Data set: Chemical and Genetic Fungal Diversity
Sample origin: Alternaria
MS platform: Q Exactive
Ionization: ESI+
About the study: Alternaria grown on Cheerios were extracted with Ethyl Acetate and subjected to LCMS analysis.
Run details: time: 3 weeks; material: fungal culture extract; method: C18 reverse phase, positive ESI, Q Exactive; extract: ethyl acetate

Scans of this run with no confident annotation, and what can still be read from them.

Scan(spectrum="S1", precursor=394.2733, charge="1+", rtSec=489, mass=np.array([394.2718, 182.1173, 213.1634, 225.1633, 143.0853, 170.1173, 69.0698, 183.1202, 199.1479, 196.1332]), rel=np.array([100, 86, 25, 18, 13, 11, 7, 6, 5, 4]), ion=["C26H36NO2+ precursor", "C10H16NO2+", "C16H21+", "C17H21+", "C11H11+", "C9H16NO2+", "C5H9+", "", "C15H19+", "C11H18NO2+"])
Annotation: Tentative composition C26H36NO2+. Confidence 0.64.

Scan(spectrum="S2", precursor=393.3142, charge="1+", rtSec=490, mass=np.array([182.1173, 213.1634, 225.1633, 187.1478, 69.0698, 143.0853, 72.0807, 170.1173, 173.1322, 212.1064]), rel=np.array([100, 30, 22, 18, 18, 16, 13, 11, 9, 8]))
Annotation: Tentative composition C28H41O+. This scan alone may not settle the call.

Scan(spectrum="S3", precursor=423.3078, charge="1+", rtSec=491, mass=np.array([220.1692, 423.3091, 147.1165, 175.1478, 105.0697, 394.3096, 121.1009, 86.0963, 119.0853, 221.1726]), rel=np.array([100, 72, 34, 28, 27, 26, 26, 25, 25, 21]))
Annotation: Small ions: 147.1165 C11H15+, 121.1009 C9H13+, 119.0853 C9H11+, 105.0697 C8H9+, 86.0963 C5H12N+. Often a marker: 86.0963 (leucine or isoleucine immonium); isomers are possible. No confident formula. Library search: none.

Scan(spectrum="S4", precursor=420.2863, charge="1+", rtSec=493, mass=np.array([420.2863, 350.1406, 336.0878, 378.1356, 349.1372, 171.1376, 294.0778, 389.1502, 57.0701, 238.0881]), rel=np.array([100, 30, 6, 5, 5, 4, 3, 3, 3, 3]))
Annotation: Tentative composition C26H39NNaO2+. This ion alone may not settle the call.

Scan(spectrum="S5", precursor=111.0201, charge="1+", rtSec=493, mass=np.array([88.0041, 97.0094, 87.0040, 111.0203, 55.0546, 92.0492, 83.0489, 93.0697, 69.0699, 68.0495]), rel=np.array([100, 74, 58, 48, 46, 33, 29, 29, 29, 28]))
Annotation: No confident formula. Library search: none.

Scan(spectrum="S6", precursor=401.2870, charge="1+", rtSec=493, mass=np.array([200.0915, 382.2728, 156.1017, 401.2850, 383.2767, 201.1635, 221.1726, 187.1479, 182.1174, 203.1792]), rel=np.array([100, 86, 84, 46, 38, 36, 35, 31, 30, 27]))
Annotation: Small ions: 156.1017 C8H14NO2+. No confident formula. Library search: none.

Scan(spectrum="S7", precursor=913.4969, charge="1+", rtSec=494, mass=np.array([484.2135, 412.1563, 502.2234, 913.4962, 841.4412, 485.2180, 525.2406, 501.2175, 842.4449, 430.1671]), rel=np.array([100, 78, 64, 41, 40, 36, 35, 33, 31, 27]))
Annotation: No confident formula. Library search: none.

Scan(spectrum="S8", precursor=637.3035, charge="1+", rtSec=495, mass=np.array([581.2414, 337.0229, 525.1793, 393.0854, 57.0701, 637.3035, 147.1165, 469.1165, 83.0490, 582.2447]), rel=np.array([100, 89, 64, 44, 34, 34, 27, 23, 21, 17]), ion=["C29H43O8P2+ (C4H8 lost)", "C11H15O8P2+", "C25H35O8P2+", "C15H23O8P2+", "C4H9+", "C33H51O8P2+ precursor", "C11H15+", "C21H27O8P2+", "C5H7O+", ""])
Annotation: Tentative composition C33H51O8P2+. Confidence 0.58.

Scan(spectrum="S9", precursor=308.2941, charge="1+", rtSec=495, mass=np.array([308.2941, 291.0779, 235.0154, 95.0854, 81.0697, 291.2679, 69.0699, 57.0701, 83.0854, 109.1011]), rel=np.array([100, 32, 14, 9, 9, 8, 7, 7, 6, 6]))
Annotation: Tentative composition C20H38NO+.

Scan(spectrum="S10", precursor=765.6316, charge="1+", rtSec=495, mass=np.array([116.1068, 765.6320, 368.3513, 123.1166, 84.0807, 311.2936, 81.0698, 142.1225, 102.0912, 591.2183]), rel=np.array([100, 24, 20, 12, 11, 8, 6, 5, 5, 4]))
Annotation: Small ions: 142.1225 C8H16NO+, 123.1166 C9H15+, 116.1068 C6H14NO+, 84.0807 C5H10N+, 81.0698 C6H9+. No confident formula. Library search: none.

Scan(spectrum="S11", precursor=740.5217, charge="1+", rtSec=495, mass=np.array([306.2785, 337.2729, 599.5022, 81.0698, 307.2818, 95.0854, 67.0542, 600.5053, 109.1010, 69.0699]), rel=np.array([100, 27, 26, 16, 14, 13, 11, 7, 7, 6]), ion=["C20H36NO+", "C21H37O3+", "C39H67O4+", "C6H9+", "", "C7H11+", "C5H7+", "", "C8H13+", "C5H9+"])
Annotation: Ion C41H75NO8P+, likely [M+H]+ of C41H74NO8P; structure open. Confidence 0.99.
Possible structures for C41H74NO8P [M+H]+ (probability): LNAPE 18:2/N-18:2, CCCCCC=CCC=CCCCCCCCC(=O)NCCOP(=O)(O)OCC(O)COC(=O)CCCCCCCC=CCC=CCCCCC (0.30) | not listed (0.70)

Scan(spectrum="S12", precursor=654.3302, charge="1+", rtSec=496, mass=np.array([581.2414, 637.3036, 525.1793, 337.0230, 393.0854, 582.2447, 57.0701, 469.1164, 638.3066, 147.1165]), rel=np.array([100, 72, 52, 49, 29, 18, 18, 16, 15, 13]), ion=["C29H43O8P2+ (C4H11N lost)", "C33H51O8P2+ (NH3 lost)", "C25H35O8P2+", "C11H15O8P2+", "C15H23O8P2+", "", "C4H9+", "C21H27O8P2+", "", "C11H15+"])
Annotation: [M+NH4]+ of C33H50O8P2; best candidate, uncertain: CC(C)(C)c1ccc(OP2(=O)OCC3(CO2)COP(=O)(Oc2ccc(C(C)(C)C)cc2C(C)(C)C)OC3)c(C(C)(C)C)c1. Confidence 0.65.
Possible structures for C33H50O8P2 [M+NH4]+ (probability): CC(C)(C)c1ccc(OP2(=O)OCC3(CO2)COP(=O)(Oc2ccc(C(C)(C)C)cc2C(C)(C)C)OC3)c(C(C)(C)C)c1 (0.65) | not listed (0.35)

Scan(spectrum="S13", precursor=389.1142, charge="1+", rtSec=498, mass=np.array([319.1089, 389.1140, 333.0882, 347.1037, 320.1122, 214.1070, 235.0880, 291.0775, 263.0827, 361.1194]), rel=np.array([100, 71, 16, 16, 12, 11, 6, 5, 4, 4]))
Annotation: Reads as metal adduct ion. Confidence 0.74.

Scan(spectrum="S14", precursor=926.4813, charge="1+", rtSec=500, mass=np.array([135.0802, 191.1063, 173.0958, 325.1790, 107.0489, 161.0958, 133.0646, 475.2480, 419.2206, 147.0801]), rel=np.array([100, 83, 23, 12, 11, 9, 8, 6, 6, 5]), ion=["C9H11O+", "C12H15O2+", "C12H13O+", "C21H25O3+", "C7H7O+", "C11H13O+", "C9H9O+", "C30H35O5+", "C27H31O4+", "C10H11O+"])
Annotation: [M+NH4]+ of C57H64O10; best candidate, uncertain: CC(C)(c1ccc(OCC(O)COc2ccc(C(C)(C)c3ccc(OCC4CO4)cc3)cc2)cc1)c1ccc(OCC(O)COc2ccc(C(C)(C)c3ccc(OCC4CO4)cc3)cc2)cc1. Confidence 0.65.
Possible structures for C57H64O10 [M+NH4]+ (probability): CC(C)(c1ccc(OCC(O)COc2ccc(C(C)(C)c3ccc(OCC4CO4)cc3)cc2)cc1)c1ccc(OCC(O)COc2ccc(C(C)(C)c3ccc(OCC4CO4)cc3)cc2)cc1 (0.65) | not listed (0.35)

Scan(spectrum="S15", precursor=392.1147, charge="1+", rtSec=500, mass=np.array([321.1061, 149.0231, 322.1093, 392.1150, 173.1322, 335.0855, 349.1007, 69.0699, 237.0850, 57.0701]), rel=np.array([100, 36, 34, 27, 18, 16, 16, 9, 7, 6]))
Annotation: Small ions: 173.1322 C13H17+, 69.0699 C5H9+, 57.0701 C4H9+. No confident formula. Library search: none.
